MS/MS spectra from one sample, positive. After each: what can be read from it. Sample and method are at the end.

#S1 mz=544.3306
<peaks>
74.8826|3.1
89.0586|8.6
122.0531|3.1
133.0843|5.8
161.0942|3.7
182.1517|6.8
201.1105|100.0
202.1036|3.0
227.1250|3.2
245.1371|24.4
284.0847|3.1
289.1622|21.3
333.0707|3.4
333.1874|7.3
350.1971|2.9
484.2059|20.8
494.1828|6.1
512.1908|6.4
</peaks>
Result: Tentatively O=C(CCCCCCC(=O)OCCOCCOCCOCCO)OCCOCCOCCOCCO (C24H46O12, [M+NH4]+). Estimated probability 0.57. Retention 5.5 min.
Chance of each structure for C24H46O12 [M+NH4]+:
O=C(CCCCCCC(=O)OCCOCCOCCOCCO)OCCOCCOCCOCCO (57%)
something else (43%)
Assigned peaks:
89.0586 = C4H9O2+
133.0843 = C6H13O3+
182.1517 = C11H20NO+
201.1105 = C10H17O4+
245.1371 = C12H21O5+
289.1622 = C14H25O6+

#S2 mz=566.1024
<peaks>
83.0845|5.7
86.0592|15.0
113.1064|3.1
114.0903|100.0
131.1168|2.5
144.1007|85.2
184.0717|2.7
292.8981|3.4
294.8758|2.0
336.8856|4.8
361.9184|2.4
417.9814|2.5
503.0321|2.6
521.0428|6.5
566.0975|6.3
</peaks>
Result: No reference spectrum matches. No formula scored well. Low-mass fragments fit 144.1007 C7H14NO2+, 114.0903 C6H12NO+, 86.0592 C4H8NO+, 83.0845 C6H11+. Retention 5.5 min.

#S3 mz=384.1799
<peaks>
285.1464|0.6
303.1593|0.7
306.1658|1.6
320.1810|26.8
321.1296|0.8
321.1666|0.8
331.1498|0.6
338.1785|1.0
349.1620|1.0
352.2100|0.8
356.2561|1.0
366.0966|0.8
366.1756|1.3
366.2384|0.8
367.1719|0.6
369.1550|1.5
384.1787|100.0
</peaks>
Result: Ion formula probably C17H31NNaO5S+. This ion alone may not settle the call. Estimated probability 0.79. Retention 5.5 min.
Assigned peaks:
306.1658 = C15H25NNaO4+ (C2H6OS lost)
320.1810 = C16H27NNaO4+ (CH4OS lost)
384.1787 = C17H31NNaO5S+ precursor

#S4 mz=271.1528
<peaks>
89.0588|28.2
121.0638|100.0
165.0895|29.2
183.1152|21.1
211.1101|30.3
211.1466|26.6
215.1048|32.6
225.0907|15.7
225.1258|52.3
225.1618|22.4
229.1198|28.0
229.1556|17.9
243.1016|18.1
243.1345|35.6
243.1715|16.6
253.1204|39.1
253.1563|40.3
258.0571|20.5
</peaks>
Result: C14H23O5+; most likely C14H22O5 as [M+H]+. No structure assigned. Retention 5.5 min.

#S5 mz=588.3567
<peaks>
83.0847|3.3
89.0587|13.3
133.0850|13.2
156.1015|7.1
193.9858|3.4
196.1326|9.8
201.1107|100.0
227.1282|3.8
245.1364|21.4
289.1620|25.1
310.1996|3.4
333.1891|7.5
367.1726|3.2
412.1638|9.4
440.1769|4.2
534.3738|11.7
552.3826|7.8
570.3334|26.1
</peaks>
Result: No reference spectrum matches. No formula scored well. Low-mass fragments fit 133.0850 C6H13O3+, 89.0587 C4H9O2+. Retention 5.5 min.

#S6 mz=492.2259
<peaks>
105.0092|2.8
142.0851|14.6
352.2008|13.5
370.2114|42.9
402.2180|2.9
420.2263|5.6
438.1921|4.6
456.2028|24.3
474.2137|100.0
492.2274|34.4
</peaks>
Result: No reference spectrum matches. Ranked ion formulas (unconfirmed): C28H36ClNNaO3+ (score 0.10, explains 96%). Precursor loses H2O to 474.2137, 2 H2O to 456.2028. Low-mass fragments fit 142.0851 C7H12NO2+. Retention 5.6 min.

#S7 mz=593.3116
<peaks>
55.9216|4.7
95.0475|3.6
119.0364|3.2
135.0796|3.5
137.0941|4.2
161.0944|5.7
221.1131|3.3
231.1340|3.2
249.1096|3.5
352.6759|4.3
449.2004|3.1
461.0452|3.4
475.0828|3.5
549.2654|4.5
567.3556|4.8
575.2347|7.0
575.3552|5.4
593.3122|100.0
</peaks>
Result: Ion formula probably C35H46ClN2O4+. This scan alone may not settle the call. Retention 5.6 min.

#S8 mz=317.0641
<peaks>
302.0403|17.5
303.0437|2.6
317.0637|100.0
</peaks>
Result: The ion is C16H13O7+. Likely class: Flavonoids. Estimated probability 1.00. Retention 5.6 min.
Assigned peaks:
302.0403 = C15H10O7+•
317.0637 = C16H13O7+ precursor

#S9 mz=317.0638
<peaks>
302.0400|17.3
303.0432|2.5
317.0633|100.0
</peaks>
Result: The ion is C16H13O7+. Likely class: Flavonoids. Estimated probability 1.00. Retention 5.6 min.
Assigned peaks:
302.0400 = C15H10O7+•
317.0633 = C16H13O7+ precursor

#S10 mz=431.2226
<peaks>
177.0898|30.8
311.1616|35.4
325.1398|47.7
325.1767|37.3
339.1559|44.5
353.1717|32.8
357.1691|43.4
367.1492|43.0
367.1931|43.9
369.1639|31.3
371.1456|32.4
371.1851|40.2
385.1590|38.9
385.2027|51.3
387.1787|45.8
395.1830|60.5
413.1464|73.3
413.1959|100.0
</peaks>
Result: Ion formula probably C19H36NaO9+. This ion alone may not settle the call. Retention 5.6 min.

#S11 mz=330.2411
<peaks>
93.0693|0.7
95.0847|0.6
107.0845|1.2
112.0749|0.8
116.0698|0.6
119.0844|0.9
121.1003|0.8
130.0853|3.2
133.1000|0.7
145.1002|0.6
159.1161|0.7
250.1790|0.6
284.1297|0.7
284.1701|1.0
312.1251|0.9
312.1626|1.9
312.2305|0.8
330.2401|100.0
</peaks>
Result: Ion formula probably C21H32NO2+. Estimated probability 0.59. Retention 5.7 min.
Assigned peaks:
93.0693 = C7H9+
95.0847 = C7H11+
107.0845 = C8H11+
112.0749 = C6H10NO+
116.0698 = C5H10NO2+
119.0844 = C9H11+
121.1003 = C9H13+
130.0853 = C6H12NO2+
133.1000 = C10H13+
145.1002 = C11H13+
159.1161 = C12H15+
250.1790 = C15H24NO2+ (C6H8 lost)
312.2305 = C21H30NO+ (H2O lost)
330.2401 = C21H32NO2+ precursor

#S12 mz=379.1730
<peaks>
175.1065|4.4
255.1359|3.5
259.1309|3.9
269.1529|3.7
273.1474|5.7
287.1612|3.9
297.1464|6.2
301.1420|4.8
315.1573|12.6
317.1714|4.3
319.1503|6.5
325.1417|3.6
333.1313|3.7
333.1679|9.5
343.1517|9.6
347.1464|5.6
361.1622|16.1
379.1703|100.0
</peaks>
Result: C20H27O7+; most likely C20H26O7 as [M+H]+. No structure assigned. Estimated probability 0.89. Retention 5.7 min.
Assigned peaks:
255.1359 = C17H19O2+
259.1309 = C16H19O3+
273.1474 = C17H21O3+
287.1612 = C18H23O3+ (C2H4O4 lost)
297.1464 = C19H21O3+ (CH6O4 lost)
301.1420 = C18H21O4+ (C2H6O3 lost)
315.1573 = C19H23O4+ (CH2O2 + H2O lost)
317.1714 = C19H25O4+ (CH2O3 lost)
325.1417 = C20H21O4+ (3 H2O lost)
333.1313 = C18H21O6+ (C2H6O lost)
333.1679 = C19H25O5+ (CH2O2 lost)
343.1517 = C20H23O5+ (2 H2O lost)
347.1464 = C19H23O6+ (CH4O lost)
361.1622 = C20H25O6+ (H2O lost)
379.1703 = C20H27O7+ precursor

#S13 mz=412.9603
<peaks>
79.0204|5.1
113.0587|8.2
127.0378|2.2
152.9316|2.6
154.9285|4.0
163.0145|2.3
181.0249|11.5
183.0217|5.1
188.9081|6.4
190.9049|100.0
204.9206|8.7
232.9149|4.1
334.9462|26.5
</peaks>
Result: Reads as inorganic or metal-containing ion. Estimated probability 0.80. Retention 5.7 min.

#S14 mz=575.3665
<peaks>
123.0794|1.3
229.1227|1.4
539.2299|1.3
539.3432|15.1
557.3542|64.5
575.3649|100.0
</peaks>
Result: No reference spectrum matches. No formula scored well. Precursor loses H2O to 557.3542, 2 H2O to 539.3432. Retention 5.8 min.

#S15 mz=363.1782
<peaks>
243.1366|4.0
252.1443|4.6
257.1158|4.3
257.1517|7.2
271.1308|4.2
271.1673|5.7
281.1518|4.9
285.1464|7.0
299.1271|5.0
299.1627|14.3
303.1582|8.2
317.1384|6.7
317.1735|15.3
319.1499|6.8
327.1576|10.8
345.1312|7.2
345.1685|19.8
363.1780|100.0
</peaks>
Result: C20H27O6+; most likely C20H26O6 as [M+H]+. No structure assigned. Estimated probability 0.95. Retention 5.8 min.
Assigned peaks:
243.1366 = C16H19O2+
257.1158 = C16H17O3+
257.1517 = C17H21O2+
271.1308 = C17H19O3+ (C3H8O3 lost)
271.1673 = C18H23O2+ (C2H4O4 lost)
281.1518 = C19H21O2+ (CH6O4 lost)
285.1464 = C18H21O3+ (C2H6O3 lost)
299.1627 = C19H23O3+ (CH2O2 + H2O lost)
327.1576 = C20H23O4+ (2 H2O lost)
363.1780 = C20H27O6+ precursor

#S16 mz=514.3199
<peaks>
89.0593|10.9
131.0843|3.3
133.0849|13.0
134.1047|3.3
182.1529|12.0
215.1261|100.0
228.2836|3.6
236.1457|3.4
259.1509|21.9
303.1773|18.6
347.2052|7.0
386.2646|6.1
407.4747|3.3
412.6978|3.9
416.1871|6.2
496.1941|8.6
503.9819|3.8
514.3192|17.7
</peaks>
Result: C23H48NO11+; most likely C23H44O11 as [M+NH4]+. No structure assigned. Estimated probability 0.84. Retention 5.9 min.
Chance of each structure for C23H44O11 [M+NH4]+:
O=C(O)CCCCCCCC(=O)OCCOCCOCCOCCOCCOCCOCCO (in silico) (15%)
O=C(CCCCCCCC(=O)OCCOCCOCCOCCO)OCCOCCOCCO (in silico) (7%)
something else (78%)
Assigned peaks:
89.0593 = C4H9O2+
133.0849 = C6H13O3+
182.1529 = C11H20NO+
215.1261 = C11H19O4+
514.3192 = C23H48NO11+ precursor

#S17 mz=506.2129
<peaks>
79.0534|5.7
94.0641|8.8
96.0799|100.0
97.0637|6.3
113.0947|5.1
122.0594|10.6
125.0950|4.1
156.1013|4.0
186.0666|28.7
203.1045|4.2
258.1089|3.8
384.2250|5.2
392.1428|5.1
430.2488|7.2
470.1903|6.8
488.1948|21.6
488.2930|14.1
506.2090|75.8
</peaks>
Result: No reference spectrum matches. Ranked ion formulas (unconfirmed): C22H37NO10P+ (score 0.25, explains 72%); C27H33NNaO7+ (score 0.16, explains 72%). Low-mass fragments fit 122.0594 C7H8NO+, 97.0637 C6H9O+, 96.0799 C6H10N+, 94.0641 C6H8N+, 79.0534 C6H7+. Retention 5.9 min.

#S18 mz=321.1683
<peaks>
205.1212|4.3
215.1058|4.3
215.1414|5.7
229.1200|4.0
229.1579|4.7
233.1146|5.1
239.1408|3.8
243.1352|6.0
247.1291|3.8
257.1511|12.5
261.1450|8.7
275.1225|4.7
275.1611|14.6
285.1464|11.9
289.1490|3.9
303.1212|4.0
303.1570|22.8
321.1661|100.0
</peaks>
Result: C18H25O5+; most likely C18H24O5 as [M+H]+. No structure assigned. Estimated probability 0.88. Retention 6.0 min.
Assigned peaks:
205.1212 = C13H17O2+
215.1058 = C14H15O2+
215.1414 = C15H19O+
229.1200 = C15H17O2+ (C3H8O3 lost)
229.1579 = C16H21O+ (C2H4O4 lost)
233.1146 = C14H17O3+ (C4H8O2 lost)
239.1408 = C17H19O+ (CH6O4 lost)
243.1352 = C16H19O2+ (C2H6O3 lost)
257.1511 = C17H21O2+ (CH2O2 + H2O lost)
285.1464 = C18H21O3+ (2 H2O lost)
303.1570 = C18H23O4+ (H2O lost)
321.1661 = C18H25O5+ precursor

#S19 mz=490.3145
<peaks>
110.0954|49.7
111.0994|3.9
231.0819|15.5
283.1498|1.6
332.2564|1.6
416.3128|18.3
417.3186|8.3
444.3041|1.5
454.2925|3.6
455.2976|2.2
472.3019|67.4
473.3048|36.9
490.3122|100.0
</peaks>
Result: Ion formula probably C28H44NO6+. Estimated probability 0.62. Retention 6.0 min.
Chance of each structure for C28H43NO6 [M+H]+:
Borrelidin, CC1CC(C)CC(C)C(O)C(C#N)=CC=CCC(C2CCCC2C(=O)O)OC(=O)CC(O)C(C)C1 (18%)
something else (82%)
Assigned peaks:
110.0954 = C7H12N+
416.3128 = C26H42NO3+ (C2H2O3 lost)
454.2925 = C28H40NO4+ (2 H2O lost)
472.3019 = C28H42NO5+ (H2O lost)
490.3122 = C28H44NO6+ precursor

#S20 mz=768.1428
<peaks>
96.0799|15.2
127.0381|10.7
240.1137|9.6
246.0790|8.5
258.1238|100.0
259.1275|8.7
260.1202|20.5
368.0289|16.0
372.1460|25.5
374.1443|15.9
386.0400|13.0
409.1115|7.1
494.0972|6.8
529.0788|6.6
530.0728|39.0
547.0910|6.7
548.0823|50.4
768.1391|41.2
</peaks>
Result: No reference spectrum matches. No formula scored well. Low-mass fragments fit 127.0381 C6H7O3+, 96.0799 C6H10N+. Retention 6.1 min.

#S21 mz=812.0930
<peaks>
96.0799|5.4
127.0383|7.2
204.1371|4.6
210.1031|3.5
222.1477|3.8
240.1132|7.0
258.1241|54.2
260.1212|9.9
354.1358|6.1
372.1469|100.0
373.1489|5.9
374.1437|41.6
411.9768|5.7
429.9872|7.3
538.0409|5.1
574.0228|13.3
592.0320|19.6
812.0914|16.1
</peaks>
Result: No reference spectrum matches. No formula scored well. Low-mass fragments fit 127.0383 C6H7O3+, 96.0799 C6H10N+. Retention 6.1 min.

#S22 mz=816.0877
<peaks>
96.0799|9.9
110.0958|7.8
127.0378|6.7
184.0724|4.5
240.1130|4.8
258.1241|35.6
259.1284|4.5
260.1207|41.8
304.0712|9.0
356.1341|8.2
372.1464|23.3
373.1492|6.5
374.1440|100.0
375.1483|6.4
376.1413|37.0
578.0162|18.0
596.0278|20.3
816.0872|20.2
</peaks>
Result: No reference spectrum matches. No formula scored well. Low-mass fragments fit 127.0378 C6H7O3+, 110.0958 C7H12N+, 96.0799 C6H10N+. Retention 6.1 min.

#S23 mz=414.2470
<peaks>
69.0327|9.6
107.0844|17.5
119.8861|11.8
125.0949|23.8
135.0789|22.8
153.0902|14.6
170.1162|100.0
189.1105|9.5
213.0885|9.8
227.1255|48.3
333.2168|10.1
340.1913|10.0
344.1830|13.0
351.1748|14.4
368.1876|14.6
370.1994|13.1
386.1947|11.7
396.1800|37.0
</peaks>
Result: Ion formula probably C21H36NO7+. This scan alone may not settle the call. Estimated probability 0.72. Retention 6.2 min.
Assigned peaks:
69.0327 = C4H5O+
107.0844 = C8H11+
125.0949 = C8H13O+
135.0789 = C9H11O+
153.0902 = C9H13O2+
170.1162 = C9H16NO2+
189.1105 = C9H17O4+
213.0885 = C14H13O2+
227.1255 = C12H19O4+
344.1830 = C20H26NO4+ (CH10O3 lost)

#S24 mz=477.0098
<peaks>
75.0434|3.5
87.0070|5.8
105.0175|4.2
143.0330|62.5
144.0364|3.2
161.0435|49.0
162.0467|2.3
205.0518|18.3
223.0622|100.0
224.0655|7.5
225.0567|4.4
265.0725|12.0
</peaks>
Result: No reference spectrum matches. No formula scored well. Low-mass fragments fit 161.0435 C6H9O5+, 143.0330 C6H7O4+, 87.0070 C3H3O3+. Retention 6.2 min.

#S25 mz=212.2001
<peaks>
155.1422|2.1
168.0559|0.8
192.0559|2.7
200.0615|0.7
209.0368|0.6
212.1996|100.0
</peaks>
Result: Ion formula probably C13H26NO+. May be an in-source fragment. Retention 6.2 min.

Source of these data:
Source given for the study: environmental samples
MS platform: LTQ Orbitrap Elite
Material: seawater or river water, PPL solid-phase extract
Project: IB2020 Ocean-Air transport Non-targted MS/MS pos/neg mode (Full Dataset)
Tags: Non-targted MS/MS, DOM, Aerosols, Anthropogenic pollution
